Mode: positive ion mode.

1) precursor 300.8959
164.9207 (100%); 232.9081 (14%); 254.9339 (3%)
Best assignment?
Likely inorganic or metal-containing ion. RT 43 s.

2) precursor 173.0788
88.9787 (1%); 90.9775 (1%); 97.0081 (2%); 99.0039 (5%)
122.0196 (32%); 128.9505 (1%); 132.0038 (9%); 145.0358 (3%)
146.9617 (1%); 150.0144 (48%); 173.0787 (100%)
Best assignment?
Ion formula probably C6H14NaO4+. This spectrum alone may not be enough to confirm it. RT 42 s.

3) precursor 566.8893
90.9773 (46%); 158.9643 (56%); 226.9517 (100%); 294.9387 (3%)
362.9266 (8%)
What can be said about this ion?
Likely inorganic or metal-containing ion. RT 39 s.

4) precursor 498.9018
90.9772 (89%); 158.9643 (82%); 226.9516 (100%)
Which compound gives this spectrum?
Probably not a sample metabolite as such: salt cluster ion, C7H3O10F6Na6+. RT 39 s.

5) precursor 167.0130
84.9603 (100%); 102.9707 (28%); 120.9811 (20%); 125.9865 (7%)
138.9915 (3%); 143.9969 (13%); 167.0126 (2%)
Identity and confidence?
Likely inorganic or metal-containing ion. RT 31 s.

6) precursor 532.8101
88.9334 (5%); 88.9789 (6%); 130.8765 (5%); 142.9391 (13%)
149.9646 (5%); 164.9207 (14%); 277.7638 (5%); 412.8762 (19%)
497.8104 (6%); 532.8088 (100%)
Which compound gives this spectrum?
Likely inorganic or metal-containing ion. RT 48 s.

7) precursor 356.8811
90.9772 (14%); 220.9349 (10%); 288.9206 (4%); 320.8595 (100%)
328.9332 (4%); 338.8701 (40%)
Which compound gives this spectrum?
Likely inorganic or metal-containing ion. RT 47 s.

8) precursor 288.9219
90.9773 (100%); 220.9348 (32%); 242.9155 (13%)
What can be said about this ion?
Likely inorganic or metal-containing ion. RT 38 s.

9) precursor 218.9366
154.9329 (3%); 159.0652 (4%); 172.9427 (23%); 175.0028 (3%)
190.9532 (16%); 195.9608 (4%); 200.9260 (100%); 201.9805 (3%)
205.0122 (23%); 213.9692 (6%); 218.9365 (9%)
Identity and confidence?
Likely inorganic or metal-containing ion. RT 52 s.

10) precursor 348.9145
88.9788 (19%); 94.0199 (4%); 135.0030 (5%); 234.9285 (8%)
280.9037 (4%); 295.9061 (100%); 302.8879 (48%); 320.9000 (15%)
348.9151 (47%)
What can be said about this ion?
Likely inorganic or metal-containing ion. RT 50 s.

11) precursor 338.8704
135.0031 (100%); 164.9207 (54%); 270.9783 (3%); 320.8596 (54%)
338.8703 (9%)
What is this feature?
Likely inorganic or metal-containing ion. RT 48 s.

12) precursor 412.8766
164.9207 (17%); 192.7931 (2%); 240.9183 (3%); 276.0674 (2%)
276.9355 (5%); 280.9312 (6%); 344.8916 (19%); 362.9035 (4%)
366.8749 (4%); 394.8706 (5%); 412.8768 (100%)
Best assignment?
Likely inorganic or metal-containing ion. RT 42 s.

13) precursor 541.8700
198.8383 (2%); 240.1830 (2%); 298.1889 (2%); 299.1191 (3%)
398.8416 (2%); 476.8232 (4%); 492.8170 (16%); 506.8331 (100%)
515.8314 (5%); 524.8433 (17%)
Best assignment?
Likely inorganic or metal-containing ion. RT 53 s.

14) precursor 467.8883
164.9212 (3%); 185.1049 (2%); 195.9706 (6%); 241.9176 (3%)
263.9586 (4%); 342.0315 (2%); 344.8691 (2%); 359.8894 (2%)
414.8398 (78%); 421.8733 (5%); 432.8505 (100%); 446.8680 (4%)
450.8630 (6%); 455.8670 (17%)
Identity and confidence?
Likely inorganic or metal-containing ion. RT 46 s.

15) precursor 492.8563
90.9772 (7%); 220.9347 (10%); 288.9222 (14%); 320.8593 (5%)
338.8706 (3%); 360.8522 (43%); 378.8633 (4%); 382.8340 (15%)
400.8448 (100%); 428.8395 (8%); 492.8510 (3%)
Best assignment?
Likely inorganic or metal-containing ion. RT 42 s.

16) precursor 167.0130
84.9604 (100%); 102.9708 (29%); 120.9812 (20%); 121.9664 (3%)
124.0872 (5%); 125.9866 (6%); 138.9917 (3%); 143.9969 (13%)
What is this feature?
Likely inorganic or metal-containing ion. RT 55 s.

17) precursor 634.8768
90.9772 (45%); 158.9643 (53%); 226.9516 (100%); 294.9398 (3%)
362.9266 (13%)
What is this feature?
Likely inorganic or metal-containing ion. RT 39 s.

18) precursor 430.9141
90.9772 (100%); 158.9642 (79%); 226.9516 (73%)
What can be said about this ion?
Probably not a sample metabolite as such: salt cluster ion, C6H6O12Na7+. RT 37 s.

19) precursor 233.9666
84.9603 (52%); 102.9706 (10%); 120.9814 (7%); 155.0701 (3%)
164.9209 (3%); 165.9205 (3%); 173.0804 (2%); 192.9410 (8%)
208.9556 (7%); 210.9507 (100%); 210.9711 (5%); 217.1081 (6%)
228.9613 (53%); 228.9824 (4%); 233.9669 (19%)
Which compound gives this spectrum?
Likely inorganic or metal-containing ion. RT 35 s.

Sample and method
Source given for the study: environmental samples
Acquired on: Q Exactive
This injection: method: acidic mobile phase; material: seawater dissolved organic matter; setting: surface seawater, pier
Study: 2D-DOM I
Accession: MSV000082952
